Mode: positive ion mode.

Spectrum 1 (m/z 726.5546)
| 81.073 | 7 |,
| 95.085 | 8 | "C7H11+",
| 108.082 | 6 |,
| 252.230 | 27 |,
| 253.235 | 6 |,
| 276.267 | 72 | "C19H34N+",
| 277.250 | 8 |,
| 277.269 | 14 |,
| 294.279 | 13 | "C19H36NO+",
| 302.287 | 6 |,
| 348.291 | 10 | "C22H38NO2+",
| 366.300 | 20 | "C22H40NO3+",
| 367.303 | 6 |,
| 482.461 | 7 |,
| 498.459 | 6 |,
| 499.471 | 8 | "C31H63O4+",
| 510.471 | 27 |,
| 511.471 | 14 | "C32H63O4+",
| 516.489 | 9 |,
| 517.486 | 7 |,
| 528.475 | 75 | "C35H62NO2+",
| 529.482 | 20 | "C32H65O5+",
| 530.489 | 13 |,
| 546.488 | 100 | "C35H64NO3+",
| 547.491 | 31 |,
| 548.491 | 12 |,
| 708.544 | 59 | "C41H74NO8+ loss of H2O",
| 709.548 | 23 |
Assignment: Likely the lipid HexCer 35:3;O3 (C41H75NO9, [M+H]+). Estimated probability 0.84. Observed at 8.0 min.

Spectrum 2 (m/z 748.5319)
| 95.009 | 5 | "C3H4NaO2+",
| 95.046 | 5 | "C4H8NaO+",
| 97.102 | 5 | "C7H13+",
| 149.127 | 5 |,
| 152.156 | 4 |,
| 157.099 | 3 |,
| 165.058 | 4 |,
| 165.154 | 4 |,
| 172.113 | 4 | "C12H14N+",
| 201.161 | 4 |,
| 203.043 | 3 | "C7H9NO6+•",
| 219.876 | 4 |,
| 266.122 | 6 | "C10H20NO7+",
| 277.137 | 4 |,
| 318.244 | 3 | "C20H32NO2+",
| 319.235 | 3 |,
| 335.221 | 4 | "C20H31O4+",
| 395.200 | 4 |,
| 491.222 | 3 |,
| 496.331 | 13 |,
| 511.449 | 3 |,
| 512.365 | 4 |,
| 524.336 | 4 | "C29H48O8+•",
| 531.368 | 4 | "C30H52NaO6+",
| 603.499 | 4 |,
| 745.490 | 4 |,
| 746.387 | 5 |,
| 748.530 | 100 | "C41H75NNaO9+ (precursor)"
Assignment: The ion is C41H75NNaO9+. Another ion of the same compound would help confirm this. Estimated probability 0.98. Observed at 8.0 min.

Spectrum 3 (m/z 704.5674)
| 83.085 | 5 | "C6H11+",
| 84.042 | 6 |,
| 89.060 | 7 |,
| 95.085 | 6 | "C7H11+",
| 105.069 | 7 | "C8H9+",
| 147.116 | 7 | "C11H15+",
| 172.072 | 9 |,
| 240.251 | 6 |,
| 240.270 | 6 |,
| 252.268 | 13 | "C17H34N+",
| 253.281 | 9 |,
| 264.253 | 7 |,
| 270.274 | 32 |,
| 271.287 | 9 |,
| 272.251 | 7 |,
| 288.288 | 6 | "C17H38NO2+",
| 303.805 | 6 |,
| 355.257 | 6 |,
| 367.233 | 8 | "C17H35O8+",
| 437.227 | 6 |,
| 445.377 | 6 |,
| 524.402 | 6 |,
| 524.502 | 63 | "C33H66NO3+",
| 525.503 | 30 |,
| 526.535 | 6 | "C37H68N+",
| 542.513 | 100 | "C33H68NO4+",
| 543.520 | 22 |,
| 580.001 | 7 |
Assignment: Tentatively the lipid HexCer 33:0;O3 (C39H77NO9, [M+H]+). Estimated probability 0.58. Observed at 8.2 min.

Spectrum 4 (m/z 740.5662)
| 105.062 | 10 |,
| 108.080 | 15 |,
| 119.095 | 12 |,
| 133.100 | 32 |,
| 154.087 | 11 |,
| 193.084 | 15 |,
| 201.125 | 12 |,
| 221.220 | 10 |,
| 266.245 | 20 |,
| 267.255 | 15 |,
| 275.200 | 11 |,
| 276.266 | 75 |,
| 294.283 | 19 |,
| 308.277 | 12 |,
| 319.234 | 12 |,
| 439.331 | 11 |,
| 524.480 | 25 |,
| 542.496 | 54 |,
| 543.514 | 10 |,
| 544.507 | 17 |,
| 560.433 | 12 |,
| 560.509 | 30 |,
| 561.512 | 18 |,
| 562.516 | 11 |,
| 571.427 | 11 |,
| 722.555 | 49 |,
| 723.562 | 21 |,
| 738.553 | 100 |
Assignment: Ion formula probably C42H78NO9+. Observed at 8.4 min.

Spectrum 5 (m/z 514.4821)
| 83.081 | 6 |,
| 119.048 | 7 | "C8H7O+",
| 123.041 | 10 |,
| 167.068 | 8 |,
| 179.096 | 5 |,
| 193.082 | 6 |,
| 209.035 | 6 |,
| 212.233 | 11 |,
| 222.109 | 7 |,
| 224.233 | 17 |,
| 224.265 | 12 |,
| 225.239 | 6 |,
| 226.223 | 6 |,
| 242.248 | 38 | "C15H32NO+",
| 254.109 | 7 |,
| 254.242 | 8 |,
| 255.150 | 7 |,
| 272.258 | 18 | "C16H34NO2+",
| 331.802 | 9 |,
| 339.729 | 6 |,
| 361.766 | 7 |,
| 370.344 | 6 |,
| 377.210 | 7 |,
| 478.462 | 26 | "C31H60NO2+ loss of 2 H2O",
| 496.473 | 100 | "C31H62NO3+ loss of H2O",
| 497.466 | 17 |,
| 499.483 | 8 |,
| 514.479 | 21 | "C31H64NO4+ (precursor)"
Assignment: Likely the lipid Cer 31:0;O3 (C31H63NO4, [M+H]+). Estimated probability 0.74. Observed at 8.4 min.

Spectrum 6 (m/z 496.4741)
| 80.052 | 7 |,
| 91.053 | 6 | "C7H7+",
| 95.087 | 5 |,
| 125.096 | 7 | "C8H13O+",
| 137.095 | 6 | "C9H13O+",
| 152.090 | 5 |,
| 169.112 | 5 |,
| 193.083 | 12 |,
| 224.105 | 6 |,
| 224.233 | 10 |,
| 235.077 | 5 |,
| 236.237 | 100 | "C16H30N+",
| 236.929 | 7 |,
| 237.111 | 5 |,
| 237.241 | 31 |,
| 238.249 | 7 |,
| 250.258 | 7 |,
| 254.245 | 9 |,
| 256.985 | 5 |,
| 264.275 | 5 |,
| 298.158 | 8 |,
| 448.449 | 7 | "C30H58NO+ loss of CH4O2",
| 452.053 | 5 |,
| 453.326 | 8 |,
| 460.460 | 5 |,
| 478.465 | 16 |,
| 479.461 | 11 |,
| 480.484 | 6 |
Assignment: Ion formula probably C31H62NO3+. Class: Sphingolipids. Estimated probability 0.56. Observed at 8.5 min.

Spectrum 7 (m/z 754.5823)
| 109.104 | 16 |,
| 121.100 | 27 |,
| 147.117 | 19 | "C11H15+",
| 150.128 | 15 | "C10H16N+",
| 164.082 | 15 | "C10H12O2+•",
| 234.232 | 15 |,
| 249.070 | 14 |,
| 251.095 | 15 | "C16H13NO2+•",
| 263.236 | 18 | "C18H31O+",
| 276.269 | 59 | "C19H34N+",
| 276.332 | 15 |,
| 277.277 | 25 |,
| 280.265 | 80 | "C18H34NO+",
| 298.263 | 15 |,
| 316.298 | 14 | "C22H38N+",
| 376.322 | 26 | "C24H42NO2+",
| 447.385 | 15 | "C29H51O3+",
| 510.505 | 39 | "C36H64N+",
| 510.545 | 19 |,
| 538.493 | 44 |,
| 556.481 | 29 | "C37H64O3+•",
| 556.503 | 37 |,
| 557.520 | 28 |,
| 574.521 | 100 | "C37H68NO3+",
| 575.516 | 25 | "C41H67O+",
| 576.521 | 17 | "C33H70NO6+",
| 736.564 | 62 |,
| 737.576 | 27 | "C43H79NO8+•"
Assignment: Likely the lipid HexCer 37:3;O3 (C43H79NO9, [M+H]+). Estimated probability 0.74. Observed at 8.7 min.

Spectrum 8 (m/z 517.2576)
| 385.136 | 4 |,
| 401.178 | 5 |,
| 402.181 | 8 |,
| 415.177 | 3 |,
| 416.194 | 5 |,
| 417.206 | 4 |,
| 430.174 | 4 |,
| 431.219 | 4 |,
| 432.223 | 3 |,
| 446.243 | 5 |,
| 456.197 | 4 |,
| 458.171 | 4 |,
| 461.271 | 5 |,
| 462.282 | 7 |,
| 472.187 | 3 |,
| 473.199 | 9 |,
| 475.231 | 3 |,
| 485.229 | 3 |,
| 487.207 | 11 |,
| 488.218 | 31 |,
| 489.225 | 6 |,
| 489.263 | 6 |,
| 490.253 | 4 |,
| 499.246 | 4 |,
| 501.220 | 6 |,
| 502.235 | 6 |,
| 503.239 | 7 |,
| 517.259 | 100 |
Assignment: Precursor loses H2O to 499.246, CO to 489.263, C2H4 to 489.225. Ranked ion formulas (unconfirmed): C25H42O9P+ (score 0.47, explains 73%). Observed at 8.9 min.

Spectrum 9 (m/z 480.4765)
| 83.086 | 7 | "C6H11+",
| 95.085 | 5 | "C7H11+",
| 109.102 | 5 | "C8H13+",
| 207.209 | 3 | "C15H27+",
| 238.253 | 33 | "C16H32N+",
| 239.254 | 4 |,
| 242.249 | 4 | "C15H32NO+",
| 243.251 | 6 |,
| 256.260 | 23 |,
| 257.266 | 5 |,
| 462.468 | 70 | "C31H60NO+ loss of H2O",
| 463.472 | 20 |,
| 480.477 | 100 | "C31H62NO2+ (precursor)"
Assignment: Tentatively the lipid Cer 31:0;O2 (C31H63NO3, [M+H-H2O]+). Estimated probability 0.58. Observed at 9.1 min.

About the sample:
Species: Homo sapiens
Acquired on: maXis
Material: feces
Method: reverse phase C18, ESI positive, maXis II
Extract: methanol-water (1:1)
Clinical group: healthy
Data set: twin study
